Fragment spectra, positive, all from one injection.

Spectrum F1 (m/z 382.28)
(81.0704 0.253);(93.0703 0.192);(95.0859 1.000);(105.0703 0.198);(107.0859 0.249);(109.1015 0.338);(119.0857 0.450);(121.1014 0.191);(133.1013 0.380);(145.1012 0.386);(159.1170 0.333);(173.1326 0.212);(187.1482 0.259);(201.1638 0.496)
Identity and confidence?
By mass alone: 159.1170 C12H15+, 145.1012 C11H13+, 119.0857 C9H11+, 109.1015 C8H13+, 95.0859 C7H11+. No confident formula. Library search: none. It comes off at 317 s.

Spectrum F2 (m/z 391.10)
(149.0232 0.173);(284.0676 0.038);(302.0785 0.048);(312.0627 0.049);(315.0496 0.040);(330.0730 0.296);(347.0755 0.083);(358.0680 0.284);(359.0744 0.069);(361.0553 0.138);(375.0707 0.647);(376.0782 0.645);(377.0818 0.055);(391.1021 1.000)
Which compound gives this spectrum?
No confident formula. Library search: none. It comes off at 319 s.

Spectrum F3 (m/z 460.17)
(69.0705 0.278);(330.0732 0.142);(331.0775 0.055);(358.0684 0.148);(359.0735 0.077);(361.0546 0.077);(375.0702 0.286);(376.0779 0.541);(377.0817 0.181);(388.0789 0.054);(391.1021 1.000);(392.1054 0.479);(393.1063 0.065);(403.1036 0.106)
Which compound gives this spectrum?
Best ion formula, uncertain: C24H27O9+. What was isolated is the M+1 isotope of that ion. It comes off at 319 s.

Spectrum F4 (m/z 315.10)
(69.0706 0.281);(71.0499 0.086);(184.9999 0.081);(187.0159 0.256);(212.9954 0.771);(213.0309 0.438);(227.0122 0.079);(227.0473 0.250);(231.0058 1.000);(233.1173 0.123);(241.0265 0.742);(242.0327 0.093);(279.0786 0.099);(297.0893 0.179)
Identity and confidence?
By mass alone: 71.0499 C4H7O+, 69.0706 C5H9+. No confident formula. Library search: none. It comes off at 325 s.

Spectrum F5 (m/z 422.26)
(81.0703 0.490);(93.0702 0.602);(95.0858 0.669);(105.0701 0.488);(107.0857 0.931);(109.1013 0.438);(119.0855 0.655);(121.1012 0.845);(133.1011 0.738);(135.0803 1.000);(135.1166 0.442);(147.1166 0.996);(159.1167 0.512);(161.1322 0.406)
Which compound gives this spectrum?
By mass alone: 147.1166 C11H15+, 119.0855 C9H11+, 107.0857 C8H11+, 95.0858 C7H11+, 93.0702 C7H9+. No confident formula. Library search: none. It comes off at 330 s.

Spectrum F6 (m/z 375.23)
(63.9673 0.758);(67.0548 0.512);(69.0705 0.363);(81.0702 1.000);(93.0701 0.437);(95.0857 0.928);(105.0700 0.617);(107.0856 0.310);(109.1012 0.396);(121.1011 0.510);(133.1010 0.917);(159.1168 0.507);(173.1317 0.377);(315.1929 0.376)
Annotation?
By mass alone: 159.1168 C12H15+, 105.0700 C8H9+, 95.0857 C7H11+, 81.0702 C6H9+, 67.0548 C5H7+. No confident formula. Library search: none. It comes off at 332 s.

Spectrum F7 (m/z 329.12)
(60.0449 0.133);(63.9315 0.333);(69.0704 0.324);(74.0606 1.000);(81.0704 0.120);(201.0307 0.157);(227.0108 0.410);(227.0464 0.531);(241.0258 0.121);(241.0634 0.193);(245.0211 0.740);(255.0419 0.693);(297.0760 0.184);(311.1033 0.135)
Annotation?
By mass alone: 81.0704 C6H9+, 74.0606 C3H8NO+, 69.0704 C5H9+, 60.0449 C2H6NO+. No confident formula. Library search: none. It comes off at 333 s.

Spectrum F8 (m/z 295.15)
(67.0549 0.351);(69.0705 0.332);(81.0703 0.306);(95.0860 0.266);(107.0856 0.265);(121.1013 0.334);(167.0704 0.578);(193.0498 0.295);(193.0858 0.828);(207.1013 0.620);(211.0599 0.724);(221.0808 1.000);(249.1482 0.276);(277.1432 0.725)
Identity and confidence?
By mass alone: 107.0856 C8H11+, 95.0860 C7H11+, 81.0703 C6H9+, 69.0705 C5H9+, 67.0549 C5H7+. No confident formula. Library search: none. It comes off at 334 s.

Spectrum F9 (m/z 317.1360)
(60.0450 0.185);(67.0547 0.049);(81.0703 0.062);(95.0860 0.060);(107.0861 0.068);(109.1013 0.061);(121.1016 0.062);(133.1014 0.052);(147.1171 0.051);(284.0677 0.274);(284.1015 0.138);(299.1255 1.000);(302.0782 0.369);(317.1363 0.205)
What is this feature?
By mass alone: 109.1013 C8H13+, 107.0861 C8H11+, 95.0860 C7H11+, 81.0703 C6H9+, 60.0450 C2H6NO+. No confident formula. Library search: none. It comes off at 335 s.

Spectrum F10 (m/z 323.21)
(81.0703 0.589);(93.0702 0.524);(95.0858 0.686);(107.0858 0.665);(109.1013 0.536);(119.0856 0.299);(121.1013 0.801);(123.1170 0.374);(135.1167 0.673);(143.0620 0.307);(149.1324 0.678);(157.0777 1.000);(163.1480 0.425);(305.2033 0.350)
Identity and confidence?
By mass alone: 149.1324 C11H17+, 109.1013 C8H13+, 107.0858 C8H11+, 95.0858 C7H11+, 81.0703 C6H9+. No confident formula. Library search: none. It comes off at 341 s.

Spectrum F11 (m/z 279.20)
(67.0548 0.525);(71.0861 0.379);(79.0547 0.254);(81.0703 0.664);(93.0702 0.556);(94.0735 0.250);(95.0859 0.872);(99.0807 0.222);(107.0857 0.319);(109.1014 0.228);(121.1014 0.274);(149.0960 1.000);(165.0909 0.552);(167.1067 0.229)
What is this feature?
By mass alone: 79.0547 C6H7+, 71.0861 C5H11+, 67.0548 C5H7+. No confident formula. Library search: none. It comes off at 354 s.

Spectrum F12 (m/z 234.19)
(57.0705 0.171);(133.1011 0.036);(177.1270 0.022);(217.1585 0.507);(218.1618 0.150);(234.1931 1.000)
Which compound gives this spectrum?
By mass alone: 57.0705 C4H9+. No confident formula. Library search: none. It comes off at 354 s.

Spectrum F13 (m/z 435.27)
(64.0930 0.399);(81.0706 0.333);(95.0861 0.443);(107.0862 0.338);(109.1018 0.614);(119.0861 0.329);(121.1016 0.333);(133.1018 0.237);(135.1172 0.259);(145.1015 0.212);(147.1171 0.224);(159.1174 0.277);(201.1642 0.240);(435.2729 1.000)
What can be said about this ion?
By mass alone: 119.0861 C9H11+, 109.1018 C8H13+, 107.0862 C8H11+, 95.0861 C7H11+, 81.0706 C6H9+. No confident formula. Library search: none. It comes off at 356 s.

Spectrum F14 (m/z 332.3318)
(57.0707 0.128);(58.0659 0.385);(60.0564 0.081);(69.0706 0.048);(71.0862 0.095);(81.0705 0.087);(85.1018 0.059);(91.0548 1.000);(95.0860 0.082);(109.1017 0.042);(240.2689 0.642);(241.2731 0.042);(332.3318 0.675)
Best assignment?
By mass alone: 91.0548 C7H7+, 81.0705 C6H9+, 71.0862 C5H11+, 58.0659 C3H8N+, 57.0707 C4H9+. Possible markers: 91.0548 (benzyl or tropylium). No confident formula. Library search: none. It comes off at 357 s.

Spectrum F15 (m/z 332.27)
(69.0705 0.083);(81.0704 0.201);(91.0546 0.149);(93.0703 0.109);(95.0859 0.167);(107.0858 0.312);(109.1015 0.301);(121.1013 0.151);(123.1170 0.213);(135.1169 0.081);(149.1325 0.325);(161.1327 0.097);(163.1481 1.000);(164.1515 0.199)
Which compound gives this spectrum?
By mass alone: 163.1481 C12H19+, 149.1325 C11H17+, 109.1015 C8H13+, 107.0858 C8H11+, 81.0704 C6H9+. No confident formula. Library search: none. It comes off at 360 s.

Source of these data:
Source: Euphorbiaceae
Mass spectrometer: Q-Exactive Plus
Preparation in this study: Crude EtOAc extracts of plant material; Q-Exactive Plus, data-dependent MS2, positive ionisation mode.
Material: plant crude extract
Setting: New Caledonia
Extract: ethyl acetate
Method: Q-Exactive Plus, ddMS2, positive mode
Data set: New Caledonian Euphorbiaceae part1
Repository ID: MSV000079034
